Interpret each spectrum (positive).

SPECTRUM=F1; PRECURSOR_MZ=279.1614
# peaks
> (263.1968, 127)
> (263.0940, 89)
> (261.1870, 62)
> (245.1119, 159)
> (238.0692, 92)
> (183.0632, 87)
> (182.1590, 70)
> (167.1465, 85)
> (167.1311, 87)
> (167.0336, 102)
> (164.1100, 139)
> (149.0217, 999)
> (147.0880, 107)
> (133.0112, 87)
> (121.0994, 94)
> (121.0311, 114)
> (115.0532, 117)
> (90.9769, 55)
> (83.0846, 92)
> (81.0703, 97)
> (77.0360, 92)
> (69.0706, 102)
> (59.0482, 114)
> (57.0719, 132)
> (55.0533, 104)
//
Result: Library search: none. Formula: undetermined. Small ions: 83.0846 C6H11+, 81.0703 C6H9+, 69.0706 C5H9+, 59.0482 C3H7O+, 55.0533 C4H7+. It comes off at 1013 s.

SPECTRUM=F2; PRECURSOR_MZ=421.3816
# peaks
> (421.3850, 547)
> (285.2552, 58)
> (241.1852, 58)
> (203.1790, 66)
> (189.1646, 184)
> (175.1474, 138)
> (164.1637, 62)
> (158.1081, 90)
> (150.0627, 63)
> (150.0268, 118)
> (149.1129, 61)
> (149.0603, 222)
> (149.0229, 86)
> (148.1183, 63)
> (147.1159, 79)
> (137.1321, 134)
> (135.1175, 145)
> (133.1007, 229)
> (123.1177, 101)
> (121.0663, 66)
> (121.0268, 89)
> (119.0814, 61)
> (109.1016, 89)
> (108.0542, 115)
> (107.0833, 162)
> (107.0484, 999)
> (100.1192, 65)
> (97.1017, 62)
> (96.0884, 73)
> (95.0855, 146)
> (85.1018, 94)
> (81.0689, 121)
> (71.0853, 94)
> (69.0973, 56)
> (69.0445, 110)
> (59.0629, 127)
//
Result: Tentative composition C31H49+. This ion alone may not settle the call. Some main peaks are unassigned, so the spectrum may be mixed. It comes off at 1017 s.

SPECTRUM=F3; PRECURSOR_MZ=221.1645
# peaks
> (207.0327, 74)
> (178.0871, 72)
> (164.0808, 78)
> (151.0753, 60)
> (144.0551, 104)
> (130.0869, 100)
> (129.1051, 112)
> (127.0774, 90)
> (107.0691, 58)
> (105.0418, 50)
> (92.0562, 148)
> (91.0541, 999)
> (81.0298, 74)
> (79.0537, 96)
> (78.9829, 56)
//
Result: Composition C13H21N2O+; not identified further. A better scan would help confirm this. Confidence 0.97. It comes off at 1021 s.
Peak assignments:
79.0537 C6H7+
91.0541 C7H7+

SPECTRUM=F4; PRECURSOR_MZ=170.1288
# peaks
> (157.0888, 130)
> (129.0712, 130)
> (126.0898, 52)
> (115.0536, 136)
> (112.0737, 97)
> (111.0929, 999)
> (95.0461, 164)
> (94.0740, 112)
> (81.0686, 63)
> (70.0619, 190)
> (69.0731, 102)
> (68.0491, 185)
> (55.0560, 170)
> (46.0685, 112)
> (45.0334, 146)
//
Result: Composition C8H16N3O+; not identified further. A better scan would help confirm this. It comes off at 1044 s.

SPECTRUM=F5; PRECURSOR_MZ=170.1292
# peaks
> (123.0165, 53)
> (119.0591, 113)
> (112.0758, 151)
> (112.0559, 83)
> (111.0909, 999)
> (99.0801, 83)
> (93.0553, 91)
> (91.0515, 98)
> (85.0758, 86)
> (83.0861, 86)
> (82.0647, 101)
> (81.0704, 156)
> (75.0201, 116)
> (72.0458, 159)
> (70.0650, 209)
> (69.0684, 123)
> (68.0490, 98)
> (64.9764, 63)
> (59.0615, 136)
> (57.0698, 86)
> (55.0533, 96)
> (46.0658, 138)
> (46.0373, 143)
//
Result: Tentative composition C8H16N3O+. The call may need more than this one scan. Confidence 0.78. It comes off at 1081 s.
Peak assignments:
46.0658 C2H8N+
55.0533 C4H7+
57.0698 C4H9+
59.0615 C2H7N2+
68.0490 C4H6N+
70.0650 C4H8N+
81.0704 C6H9+
82.0647 C5H8N+
83.0861 C6H11+
85.0758 C4H9N2+
99.0801 C6H11O+
111.0909 C6H11N2+
112.0758 C6H10NO+

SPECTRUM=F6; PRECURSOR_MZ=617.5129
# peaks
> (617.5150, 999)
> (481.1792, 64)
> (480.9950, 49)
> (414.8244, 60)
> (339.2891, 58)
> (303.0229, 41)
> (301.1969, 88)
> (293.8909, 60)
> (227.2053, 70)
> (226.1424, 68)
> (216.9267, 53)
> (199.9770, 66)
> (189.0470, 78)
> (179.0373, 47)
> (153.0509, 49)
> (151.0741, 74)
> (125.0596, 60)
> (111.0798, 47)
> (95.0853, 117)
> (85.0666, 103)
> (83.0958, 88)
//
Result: Likely formula C39H68O5 ([M+H]+, ion C39H69O5+). It comes off at 1094 s.

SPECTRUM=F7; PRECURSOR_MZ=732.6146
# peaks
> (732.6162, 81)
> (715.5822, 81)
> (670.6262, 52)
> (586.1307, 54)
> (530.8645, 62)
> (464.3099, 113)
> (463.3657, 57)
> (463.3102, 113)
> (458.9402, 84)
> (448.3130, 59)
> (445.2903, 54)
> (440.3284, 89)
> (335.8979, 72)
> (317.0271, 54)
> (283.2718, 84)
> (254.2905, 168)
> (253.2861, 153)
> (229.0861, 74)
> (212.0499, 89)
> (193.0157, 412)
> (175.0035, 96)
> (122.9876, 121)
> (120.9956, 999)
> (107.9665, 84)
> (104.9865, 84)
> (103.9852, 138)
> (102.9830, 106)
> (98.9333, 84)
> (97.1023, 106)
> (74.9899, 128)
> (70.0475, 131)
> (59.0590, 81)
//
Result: Tentative composition C42H86NO6S+. Confidence 0.57. It comes off at 1169 s.
Peak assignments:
74.9899 C2H3OS+
120.9956 C3H5O3S+
193.0157 C6H9O5S+
463.3102 C24H47O6S+
732.6162 C42H86NO6S+ precursor

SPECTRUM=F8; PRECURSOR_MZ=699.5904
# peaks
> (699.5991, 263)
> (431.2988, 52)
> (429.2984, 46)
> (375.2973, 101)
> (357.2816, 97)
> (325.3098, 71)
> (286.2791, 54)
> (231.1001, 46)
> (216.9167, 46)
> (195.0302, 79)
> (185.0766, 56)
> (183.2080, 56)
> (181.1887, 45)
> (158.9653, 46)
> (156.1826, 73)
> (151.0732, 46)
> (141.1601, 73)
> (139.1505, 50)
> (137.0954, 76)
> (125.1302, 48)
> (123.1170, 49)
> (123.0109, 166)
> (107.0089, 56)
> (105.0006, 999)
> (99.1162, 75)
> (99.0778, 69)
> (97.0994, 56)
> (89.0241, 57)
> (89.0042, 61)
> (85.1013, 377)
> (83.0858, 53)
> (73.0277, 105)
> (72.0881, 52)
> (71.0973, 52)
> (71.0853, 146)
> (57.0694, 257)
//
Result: Tentative composition C45H79O5+. A better scan would help confirm this. Some main peaks are unassigned, so the spectrum may be mixed. It comes off at 1170 s.

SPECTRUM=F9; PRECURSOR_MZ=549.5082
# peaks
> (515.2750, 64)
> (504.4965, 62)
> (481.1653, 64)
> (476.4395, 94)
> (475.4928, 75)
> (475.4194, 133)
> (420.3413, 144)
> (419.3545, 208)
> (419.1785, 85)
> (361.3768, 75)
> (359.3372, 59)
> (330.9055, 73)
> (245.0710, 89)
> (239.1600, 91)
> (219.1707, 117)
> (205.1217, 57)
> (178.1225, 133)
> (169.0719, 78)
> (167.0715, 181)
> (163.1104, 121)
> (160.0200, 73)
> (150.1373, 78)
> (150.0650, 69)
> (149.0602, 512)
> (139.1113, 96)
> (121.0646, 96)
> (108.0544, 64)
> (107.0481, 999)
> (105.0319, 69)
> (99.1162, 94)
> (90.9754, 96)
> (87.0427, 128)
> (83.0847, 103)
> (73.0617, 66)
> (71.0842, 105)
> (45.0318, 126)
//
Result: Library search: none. Formula: undetermined. Small ions: 99.1162 C7H15+, 83.0847 C6H11+. It comes off at 1172 s.

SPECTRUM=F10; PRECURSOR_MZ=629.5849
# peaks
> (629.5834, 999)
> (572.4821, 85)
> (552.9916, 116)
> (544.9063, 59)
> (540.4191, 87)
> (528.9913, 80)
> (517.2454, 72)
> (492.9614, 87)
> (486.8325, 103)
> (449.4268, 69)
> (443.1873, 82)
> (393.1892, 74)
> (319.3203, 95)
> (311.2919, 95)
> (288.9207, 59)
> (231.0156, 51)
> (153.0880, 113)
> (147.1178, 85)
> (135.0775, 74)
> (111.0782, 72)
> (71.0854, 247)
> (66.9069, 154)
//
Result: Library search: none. Formula: undetermined. Small ions: 147.1178 C11H15+, 71.0854 C5H11+. It comes off at 1178 s.

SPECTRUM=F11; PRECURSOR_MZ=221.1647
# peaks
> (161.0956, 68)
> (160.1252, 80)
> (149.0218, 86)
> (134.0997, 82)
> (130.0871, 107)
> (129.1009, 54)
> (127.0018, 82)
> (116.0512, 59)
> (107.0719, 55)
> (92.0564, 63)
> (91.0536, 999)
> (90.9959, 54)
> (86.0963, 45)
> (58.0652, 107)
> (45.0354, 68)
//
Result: Tentative composition C13H21N2O+. Confidence 0.89. It comes off at 1201 s.
Peak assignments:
58.0652 C3H8N+
86.0963 C5H12N+
91.0536 C7H7+
129.1009 C6H13N2O+
161.0956 C11H13O+

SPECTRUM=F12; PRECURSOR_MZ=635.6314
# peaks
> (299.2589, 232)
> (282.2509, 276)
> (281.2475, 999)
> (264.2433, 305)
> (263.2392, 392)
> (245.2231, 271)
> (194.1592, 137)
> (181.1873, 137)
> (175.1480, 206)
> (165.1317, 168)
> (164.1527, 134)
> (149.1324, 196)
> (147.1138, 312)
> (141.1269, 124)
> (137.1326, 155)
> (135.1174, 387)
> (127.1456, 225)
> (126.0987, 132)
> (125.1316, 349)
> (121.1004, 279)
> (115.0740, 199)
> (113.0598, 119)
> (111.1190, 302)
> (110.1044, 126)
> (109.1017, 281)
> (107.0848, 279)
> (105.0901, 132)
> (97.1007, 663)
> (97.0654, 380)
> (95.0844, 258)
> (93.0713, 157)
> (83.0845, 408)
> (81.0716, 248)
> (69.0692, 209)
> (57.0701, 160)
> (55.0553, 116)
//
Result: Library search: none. Tentative formulas, best first: C42H83O3+ (score 0.73, explains 68%). Top candidate: [M+H]+ of C42H82O3. If C42H83O3+: fragment formulas: 299.2589 C18H35O3+, 281.2475 C18H33O2+, 175.1480 C13H19+, 149.1324 C11H17+, 141.1269 C9H17O+, 137.1326 C10H17+, 135.1174 C10H15+, 125.1316 C9H17+, 121.1004 C9H13+, 113.0598 C6H9O2+, 109.1017 C8H13+, 107.0848 C8H11+, 105.0901 C5H13O2+, 97.1007 C7H13+, 97.0654 C6H9O+, 95.0844 C7H11+, 83.0845 C6H11+, 69.0692 C5H9+, 57.0701 C4H9+, 55.0553 C4H7+. It comes off at 1205 s.

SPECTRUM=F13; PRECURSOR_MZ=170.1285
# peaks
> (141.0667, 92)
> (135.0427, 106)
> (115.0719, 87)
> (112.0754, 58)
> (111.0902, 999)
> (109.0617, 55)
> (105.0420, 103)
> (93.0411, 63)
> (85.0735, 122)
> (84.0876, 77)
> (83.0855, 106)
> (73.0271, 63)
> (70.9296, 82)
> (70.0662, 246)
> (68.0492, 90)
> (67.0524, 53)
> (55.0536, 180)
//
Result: Likely formula C8H15N3O ([M+H]+, ion C8H16N3O+). It comes off at 1217 s.

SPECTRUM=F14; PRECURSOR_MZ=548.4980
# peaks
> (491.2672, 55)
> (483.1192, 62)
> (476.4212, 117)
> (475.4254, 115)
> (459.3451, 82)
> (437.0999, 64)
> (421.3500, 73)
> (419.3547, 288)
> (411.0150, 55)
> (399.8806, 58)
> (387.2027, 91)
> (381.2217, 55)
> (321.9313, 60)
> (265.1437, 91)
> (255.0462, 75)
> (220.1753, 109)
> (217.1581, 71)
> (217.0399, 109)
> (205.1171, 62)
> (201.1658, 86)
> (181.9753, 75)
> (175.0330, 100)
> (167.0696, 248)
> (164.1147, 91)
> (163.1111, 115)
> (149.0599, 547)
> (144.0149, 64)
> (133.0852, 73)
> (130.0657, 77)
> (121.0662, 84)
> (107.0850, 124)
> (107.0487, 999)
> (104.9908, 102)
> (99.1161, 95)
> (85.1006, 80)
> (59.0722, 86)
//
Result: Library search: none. Formula: undetermined. Small ions: 130.0657 C9H8N+, 107.0850 C8H11+, 99.1161 C7H15+, 85.1006 C6H13+. It comes off at 1235 s.

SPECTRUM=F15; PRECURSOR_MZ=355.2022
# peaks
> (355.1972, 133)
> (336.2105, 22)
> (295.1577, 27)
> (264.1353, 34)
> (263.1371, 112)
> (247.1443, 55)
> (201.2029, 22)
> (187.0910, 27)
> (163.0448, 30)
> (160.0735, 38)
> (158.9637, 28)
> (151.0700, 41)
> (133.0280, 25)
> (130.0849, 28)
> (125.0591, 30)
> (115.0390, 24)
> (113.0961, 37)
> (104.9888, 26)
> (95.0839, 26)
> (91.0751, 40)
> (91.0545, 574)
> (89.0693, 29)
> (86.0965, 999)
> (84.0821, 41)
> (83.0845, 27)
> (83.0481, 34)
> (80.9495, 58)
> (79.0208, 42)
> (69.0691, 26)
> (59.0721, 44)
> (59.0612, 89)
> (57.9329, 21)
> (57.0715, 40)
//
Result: Tentative composition C21H27N2O3+. A better scan would help confirm this. Confidence 0.87. It comes off at 1299 s.
Peak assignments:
59.0612 C2H7N2+
86.0965 C5H12N+
91.0545 C7H7+
91.0751 C4H11O2+
247.1443 C14H19N2O2+
263.1371 C14H19N2O3+
355.1972 C21H27N2O3+ precursor

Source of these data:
Organism: Nepenthes x ventrata
Acquired on: Bruker Daltonics maXis series
Treatment: untreated (no prey)
Material: leaf blade
Time: 72 h
Method: diluted 1:10 injection, positive mode
Extract: non-polar (MTBE)
Data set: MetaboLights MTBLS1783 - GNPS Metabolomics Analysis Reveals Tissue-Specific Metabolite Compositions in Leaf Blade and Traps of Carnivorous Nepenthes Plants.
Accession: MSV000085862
